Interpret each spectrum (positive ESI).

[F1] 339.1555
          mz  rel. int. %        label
     88.0400         56.4   C3H6NO2+
     93.0704         14.8      C7H9+
     95.0497         15.0     C6H7O+
    107.0862         16.4     C8H11+
    109.0652         14.9     C7H9O+
    161.0964         16.0   C11H13O+
    166.0863         20.2  C9H12NO2+
    175.1113         17.1
    177.0903         15.5
    201.0903         17.6
    203.1054         25.8
    208.1195         36.3  C8H18NO5+
    220.0960         15.1
    234.1125         17.9 C13H16NO3+
    250.1282         21.2
    251.1392         64.7 C13H19N2O3+ loss of C3H4O3
    262.1067         24.1
    265.1555         18.1 C14H21N2O3+ loss of C2H2O3
    279.1345         23.1 C14H19N2O4+ loss of C2H4O2
    290.1028         17.5 C15H16NO5+ loss of CH7NO
    293.1505         18.0 C15H21N2O4+ loss of CH2O2
    294.1339         22.5 C15H20NO5+ loss of CH3NO
    307.1292         36.0 C15H19N2O5+ loss of CH4O
    308.1134         16.2 C15H18NO6+ loss of CH5N
    321.1429         38.5
    322.1292         45.8 C16H20NO6+ loss of NH3
    324.1683         70.5
    339.1546        100.0  precursor
Annotation: The ion is C16H23N2O6+. RT 265 s.

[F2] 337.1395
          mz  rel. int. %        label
    124.0759         12.8   C7H10NO+
    145.1012         11.9    C11H13+
    161.0962         12.3   C11H13O+
    164.0709         10.5  C9H10NO2+
    173.0960         12.2   C12H13O+
    185.0963         10.6   C13H13O+
    187.1120         12.5   C13H15O+
    189.0910         11.1  C12H13O2+
    231.1022         15.3  C14H15O3+
    232.0970         13.9 C13H14NO3+
    248.1289         11.9 C14H18NO3+ loss of C2H3NO3
    260.0921         20.3 C14H14NO4+ loss of C2H7NO2
    274.1082         10.6 C15H16NO4+ loss of CH5NO2
    277.1172         23.1
    278.1015         11.5
    291.1286         18.0
    292.1190         16.4 C15H18NO5+ loss of CH3NO
    301.1100         11.2
    305.1131         27.2 C15H17N2O5+ loss of CH4O
    305.1494         30.7
    306.0983         11.3 C15H16NO6+ loss of CH5N
    318.1341         14.1
    318.2047         17.2
    319.1272         39.0
    319.1644         17.3
    320.1129         18.2 C16H18NO6+ loss of NH3
    320.1494         26.9
    337.1374        100.0  precursor
Annotation: Best ion formula, uncertain: C16H21N2O6+. RT 265 s.

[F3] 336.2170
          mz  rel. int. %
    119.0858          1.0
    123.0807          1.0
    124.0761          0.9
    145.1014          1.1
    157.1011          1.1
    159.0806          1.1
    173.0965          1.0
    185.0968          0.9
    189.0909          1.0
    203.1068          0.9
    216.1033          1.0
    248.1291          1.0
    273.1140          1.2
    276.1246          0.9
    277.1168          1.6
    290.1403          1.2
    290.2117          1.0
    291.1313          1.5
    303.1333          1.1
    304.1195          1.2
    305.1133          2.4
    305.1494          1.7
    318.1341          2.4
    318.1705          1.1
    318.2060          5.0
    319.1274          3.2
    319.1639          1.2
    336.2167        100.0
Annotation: Best ion formula, uncertain: C19H30NO4+. RT 266 s.

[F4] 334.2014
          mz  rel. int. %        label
     70.0659          2.1     C4H8N+
     95.0498          1.5     C6H7O+
    105.0703          1.6      C8H9+
    119.0858          1.6     C9H11+
    121.0653          1.8     C8H9O+
    124.0758          1.8   C7H10NO+
    143.0855          1.5    C11H11+
    145.1012          1.6    C11H13+
    157.1014          1.6    C12H13+
    173.0958          1.9   C12H13O+
    176.1434          4.4   C12H18N+
    187.1119          1.7   C13H15O+
    189.0912          1.6  C12H13O2+
    201.0908          2.4  C13H13O2+
    229.1217          1.8
    235.1072          2.6
    243.1021          2.0
    261.1149          1.6
    271.1003          1.8
    273.1208          1.5
    289.1111          2.8
    289.1501          1.6
    303.1342          5.3
    316.1272          4.3
    316.1898          4.3
    317.1093          3.3
    317.1461          4.9
    334.2012        100.0  precursor
Annotation: Best ion formula, uncertain: C19H28NO4+. RT 266 s.

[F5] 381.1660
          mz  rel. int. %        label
    111.0446         20.1    C6H7O2+
    121.0648         19.8     C8H9O+
    124.0760         23.4   C7H10NO+
    159.0807         32.9   C11H11O+
    161.0960         20.1   C11H13O+
    179.0705         20.8  C10H11O3+
    189.0917         20.5  C12H13O2+
    201.0909         22.5  C13H13O2+
    215.1061         19.8
    217.0851         19.9
    229.1222         22.0  C15H17O2+
    244.0969         20.2 C14H14NO3+
    257.1174         25.2  C16H17O3+
    271.0971         22.7  C16H15O4+
    303.1299         35.1
    304.1192         23.9 C16H18NO5+ loss of C2H7NO2
    317.1047         25.1
    318.1355         26.4 C17H20NO5+ loss of CH5NO2
    332.1146         25.1 C17H18NO6+ loss of CH7NO
    335.1594         19.9
    336.1436         21.8
    346.1291         37.0 C18H20NO6+ loss of H2O + NH3
    349.1391         50.8
    350.1240         30.6 C17H20NO7+ loss of CH5N
    363.1141         29.6
    363.1581         53.6
    364.1375         53.4
    381.1649        100.0  precursor
Annotation: The ion is C18H25N2O7+. RT 266 s.

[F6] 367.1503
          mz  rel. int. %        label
     83.0498         15.3     C5H7O+
    124.0758         14.9   C7H10NO+
    145.1012         14.6    C11H13+
    166.0862         14.7  C9H12NO2+
    173.0961         19.9   C12H13O+
    188.0818         14.1
    201.0910         15.1  C13H13O2+
    215.1068         19.2  C14H15O2+
    243.1015         14.9  C15H15O3+
    272.0937         13.9
    289.1176         22.4
    290.1030         23.6 C15H16NO5+ loss of C2H7NO2
    303.1251         22.1
    304.1199         16.8 C16H18NO5+ loss of CH5NO2
    306.1337         14.6 C16H20NO5+ loss of CH3NO2
    307.1284         20.8
    317.1112         17.2
    318.0978         16.7 C16H16NO6+ loss of CH7NO
    321.1405         19.3
    322.1384         65.0
    335.1239         62.3 C16H19N2O6+ loss of CH4O
    335.1610         14.3
    348.1466         15.5
    349.1369         61.1
    349.1762         22.1
    350.1197         28.6
    350.1598         18.8
    367.1505        100.0  precursor
Annotation: Best ion formula, uncertain: C17H23N2O7+. RT 267 s.

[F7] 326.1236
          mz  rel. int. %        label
     74.0245         61.0   C2H4NO2+
     80.0502         21.2     C5H6N+
     88.0400         21.8   C3H6NO2+
     95.0861         74.0     C7H11+
    105.0702         14.4      C8H9+
    119.0858         29.7     C9H11+
    133.1013         25.1
    147.0804         14.2   C10H11O+
    147.1168         17.8    C11H15+
    152.0705         20.2  C8H10NO2+
    155.1067         15.4   C9H15O2+
    161.0962         40.5   C11H13O+
    165.0912         21.4  C10H13O2+
    173.0968         14.1   C12H13O+
    175.1118         44.9   C12H15O+
    191.1064         21.0  C12H15O2+
    193.1223         31.7  C12H17O2+
    202.1224         34.5  C13H16NO+
    203.1065         45.9  C13H15O2+
    220.1329         16.9
    230.1176         21.2 C14H16NO2+ loss of CH4O5
    248.1279         45.1
    266.1392         37.3
    280.1544        100.0
    294.1332         18.4
    308.1132         27.6 C15H18NO6+ loss of H2O
    308.1495         27.7
    326.1231         28.2  precursor
Annotation: Best ion formula, uncertain: C15H20NO7+. RT 267 s.

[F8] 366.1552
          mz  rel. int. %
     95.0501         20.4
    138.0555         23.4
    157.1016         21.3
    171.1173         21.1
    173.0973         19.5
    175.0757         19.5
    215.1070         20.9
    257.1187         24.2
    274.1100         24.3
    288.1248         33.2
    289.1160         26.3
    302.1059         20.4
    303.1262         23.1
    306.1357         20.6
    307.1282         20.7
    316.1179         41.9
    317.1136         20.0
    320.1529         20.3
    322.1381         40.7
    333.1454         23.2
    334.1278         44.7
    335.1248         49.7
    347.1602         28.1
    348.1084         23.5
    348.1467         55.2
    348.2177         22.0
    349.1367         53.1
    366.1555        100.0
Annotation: Likely formula C18H23NO7 ([M+H]+, ion C18H24NO7+). RT 268 s.

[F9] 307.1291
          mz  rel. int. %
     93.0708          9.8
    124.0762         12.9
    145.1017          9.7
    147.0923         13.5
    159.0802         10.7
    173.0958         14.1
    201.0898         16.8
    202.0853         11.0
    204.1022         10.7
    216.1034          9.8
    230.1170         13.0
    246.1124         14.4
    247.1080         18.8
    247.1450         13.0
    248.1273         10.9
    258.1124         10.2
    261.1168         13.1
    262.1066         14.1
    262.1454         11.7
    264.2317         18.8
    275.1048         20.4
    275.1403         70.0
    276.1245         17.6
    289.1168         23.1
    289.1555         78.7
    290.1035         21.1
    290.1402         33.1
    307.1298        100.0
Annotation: The ion is C15H19N2O5+. This scan alone may not settle the call. RT 268 s.

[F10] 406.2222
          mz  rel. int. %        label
     70.0661          5.4     C4H8N+
     86.0973          4.5    C5H12N+
    107.0862          3.4     C8H11+
    109.0656          3.6     C7H9O+
    112.0764          4.3   C6H10NO+
    119.0861          3.2     C9H11+
    121.0653          3.3     C8H9O+
    130.0868          3.2  C6H12NO2+
    136.0761          3.1   C8H10NO+
    141.0551          5.7    C7H9O3+
    173.0964          3.2   C12H13O+
    175.0760          3.3  C11H11O2+
    213.0925          3.3  C14H13O2+
    227.1078          3.6  C15H15O2+
    255.1029          3.5
    329.1089          3.5
    343.1246          4.3
    347.1204          3.3
    360.1488          3.5
    361.1378          5.0
    362.2325         31.1 C21H32NO4+ loss of CO2
    363.2356          6.0
    375.1198          4.4
    375.1586          3.1
    388.1424          5.8
    389.1253          8.4
    389.1728          5.0
    406.2245        100.0  precursor
Annotation: Best ion formula, uncertain: C22H32NO6+. This scan alone may not settle the call. RT 268 s.

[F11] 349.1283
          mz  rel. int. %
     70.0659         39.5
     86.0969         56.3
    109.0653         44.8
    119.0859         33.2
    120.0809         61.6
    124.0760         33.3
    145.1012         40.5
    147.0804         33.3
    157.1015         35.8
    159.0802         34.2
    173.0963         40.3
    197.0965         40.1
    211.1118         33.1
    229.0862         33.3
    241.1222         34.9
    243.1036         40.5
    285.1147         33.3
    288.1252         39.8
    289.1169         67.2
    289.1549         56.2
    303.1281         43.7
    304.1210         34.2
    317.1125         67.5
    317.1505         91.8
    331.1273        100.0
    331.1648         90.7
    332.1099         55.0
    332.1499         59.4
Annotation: Likely metal adduct ion. RT 269 s.

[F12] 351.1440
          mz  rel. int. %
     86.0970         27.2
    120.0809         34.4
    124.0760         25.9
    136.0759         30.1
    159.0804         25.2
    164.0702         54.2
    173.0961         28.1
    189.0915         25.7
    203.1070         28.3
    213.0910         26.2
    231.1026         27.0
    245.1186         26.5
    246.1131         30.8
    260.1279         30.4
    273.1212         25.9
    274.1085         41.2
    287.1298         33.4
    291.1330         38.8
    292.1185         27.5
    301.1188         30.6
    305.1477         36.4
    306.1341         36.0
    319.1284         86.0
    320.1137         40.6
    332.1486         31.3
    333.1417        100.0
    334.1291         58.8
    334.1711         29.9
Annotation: Reads as calcium adduct ion (CaC13H26N3O4Na+). RT 269 s.

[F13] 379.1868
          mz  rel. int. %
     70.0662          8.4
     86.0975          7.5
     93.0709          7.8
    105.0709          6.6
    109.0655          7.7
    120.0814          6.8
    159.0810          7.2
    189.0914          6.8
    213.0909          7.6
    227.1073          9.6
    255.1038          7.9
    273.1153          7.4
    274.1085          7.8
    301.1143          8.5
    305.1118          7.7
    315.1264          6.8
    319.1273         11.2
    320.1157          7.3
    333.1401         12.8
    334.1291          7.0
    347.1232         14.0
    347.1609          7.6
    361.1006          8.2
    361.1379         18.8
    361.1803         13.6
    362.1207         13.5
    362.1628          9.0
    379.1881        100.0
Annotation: Best ion formula, uncertain: C19H27N2O6+. RT 269 s.

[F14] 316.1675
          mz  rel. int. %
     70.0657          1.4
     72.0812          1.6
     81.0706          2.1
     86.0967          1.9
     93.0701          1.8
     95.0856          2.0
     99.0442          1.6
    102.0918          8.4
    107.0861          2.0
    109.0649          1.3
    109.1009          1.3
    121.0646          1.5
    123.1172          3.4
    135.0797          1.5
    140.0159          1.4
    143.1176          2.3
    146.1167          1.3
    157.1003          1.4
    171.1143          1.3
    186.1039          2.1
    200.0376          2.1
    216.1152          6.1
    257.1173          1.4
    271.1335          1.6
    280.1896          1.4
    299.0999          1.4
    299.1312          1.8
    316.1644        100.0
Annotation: Low-mass fragments fit 123.1172 C9H15+, 109.0649 C7H9O+, 107.0861 C8H11+, 102.0918 C5H12NO+, 99.0442 C5H7O2+, 95.0856 C7H11+, 93.0701 C7H9+, 86.0967 C5H12N+, 81.0706 C6H9+, 72.0812 C4H10N+, 70.0657 C4H8N+. RT 272 s.

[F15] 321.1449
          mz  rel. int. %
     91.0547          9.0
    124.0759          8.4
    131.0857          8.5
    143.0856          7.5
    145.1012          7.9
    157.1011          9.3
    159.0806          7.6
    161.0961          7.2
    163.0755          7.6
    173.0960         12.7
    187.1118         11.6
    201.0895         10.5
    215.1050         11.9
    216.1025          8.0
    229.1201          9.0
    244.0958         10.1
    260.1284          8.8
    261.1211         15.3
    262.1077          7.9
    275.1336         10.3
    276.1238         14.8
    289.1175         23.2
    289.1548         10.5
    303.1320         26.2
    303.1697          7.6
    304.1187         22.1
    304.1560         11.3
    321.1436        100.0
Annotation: Neutral losses: NH3 to 304.1187, CH3NO to 276.1238. Low-mass fragments fit 145.1012 C11H13+, 143.0856 C11H11+, 131.0857 C10H11+, 124.0759 C7H10NO+, 91.0547 C7H7+. RT 272 s.

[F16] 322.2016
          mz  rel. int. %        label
     84.0451         16.6    C4H6NO+
    105.0705          3.7      C8H9+
    109.0651          3.5     C7H9O+
    120.0810         72.1    C8H10N+
    121.0652          6.7     C8H9O+
    131.0491          3.3     C9H7O+
    144.0654          7.3  C6H10NO3+
    145.1011          5.1    C11H13+
    163.0756          4.8  C10H11O2+
    173.0961          5.4   C12H13O+
    180.1019         39.8 C10H14NO2+
    186.0916          3.6
    189.0908          4.3  C12H13O2+
    217.0863          3.8
    231.0996          3.8
    246.1127          6.3
    259.1320          4.3
    262.1062          4.0
    276.1244          4.0
    277.1114          3.4
    290.1038          4.0
    291.1335          9.8
    304.1191          6.2
    304.1554          4.0
    305.1102          4.7
    305.1479          5.5
    306.1337          6.7
    322.2012        100.0  precursor
Annotation: Likely formula C18H27NO4 ([M+H]+, ion C18H28NO4+). Class: Carboxylic acids and derivatives. RT 276 s.

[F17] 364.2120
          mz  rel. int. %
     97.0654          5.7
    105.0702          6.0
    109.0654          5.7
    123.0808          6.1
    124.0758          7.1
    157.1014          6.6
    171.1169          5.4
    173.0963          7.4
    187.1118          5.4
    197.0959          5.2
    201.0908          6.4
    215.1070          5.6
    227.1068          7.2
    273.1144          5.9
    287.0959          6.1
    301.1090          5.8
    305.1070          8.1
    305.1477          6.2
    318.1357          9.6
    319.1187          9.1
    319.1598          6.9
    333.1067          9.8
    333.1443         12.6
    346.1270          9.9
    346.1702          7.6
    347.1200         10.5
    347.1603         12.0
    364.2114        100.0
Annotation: Best ion formula, uncertain: C20H30NO5+. RT 276 s.

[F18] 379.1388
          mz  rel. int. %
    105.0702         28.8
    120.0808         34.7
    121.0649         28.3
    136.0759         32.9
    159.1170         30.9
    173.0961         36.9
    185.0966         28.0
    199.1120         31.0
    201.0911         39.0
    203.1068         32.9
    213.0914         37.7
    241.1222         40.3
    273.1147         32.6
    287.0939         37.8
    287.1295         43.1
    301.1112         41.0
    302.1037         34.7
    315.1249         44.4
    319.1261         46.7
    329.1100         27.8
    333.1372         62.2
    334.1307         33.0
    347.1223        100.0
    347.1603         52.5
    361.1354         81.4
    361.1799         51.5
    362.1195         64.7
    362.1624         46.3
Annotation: Neutral losses: C6H8O6 to 203.1068. Low-mass fragments fit 159.1170 C12H15+, 136.0759 C8H10NO+, 121.0649 C8H9O+, 120.0808 C8H10N+, 105.0702 C8H9+. RT 279 s.

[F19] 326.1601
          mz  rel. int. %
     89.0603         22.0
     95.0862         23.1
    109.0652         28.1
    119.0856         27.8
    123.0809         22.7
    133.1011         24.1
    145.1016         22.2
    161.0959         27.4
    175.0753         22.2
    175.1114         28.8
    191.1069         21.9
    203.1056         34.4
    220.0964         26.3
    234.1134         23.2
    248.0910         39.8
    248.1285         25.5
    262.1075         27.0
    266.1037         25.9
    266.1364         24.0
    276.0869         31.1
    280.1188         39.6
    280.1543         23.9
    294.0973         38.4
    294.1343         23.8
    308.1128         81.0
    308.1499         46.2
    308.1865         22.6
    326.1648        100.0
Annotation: Neutral losses: H2O to 308.1499, CH4O to 294.1343, CH2O2 to 280.1543, C2H6O to 280.1188. Low-mass fragments fit 145.1016 C11H13+, 119.0856 C9H11+, 109.0652 C7H9O+, 95.0862 C7H11+, 89.0603 C4H9O2+. RT 279 s.

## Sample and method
Source given for the study: environmental samples
Study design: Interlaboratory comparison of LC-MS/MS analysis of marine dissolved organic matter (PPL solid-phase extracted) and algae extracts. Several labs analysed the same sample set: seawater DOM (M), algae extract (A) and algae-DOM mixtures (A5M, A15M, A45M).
Extract: PPL solid-phase extraction
Material: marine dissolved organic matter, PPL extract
Method: laboratory 12
Title: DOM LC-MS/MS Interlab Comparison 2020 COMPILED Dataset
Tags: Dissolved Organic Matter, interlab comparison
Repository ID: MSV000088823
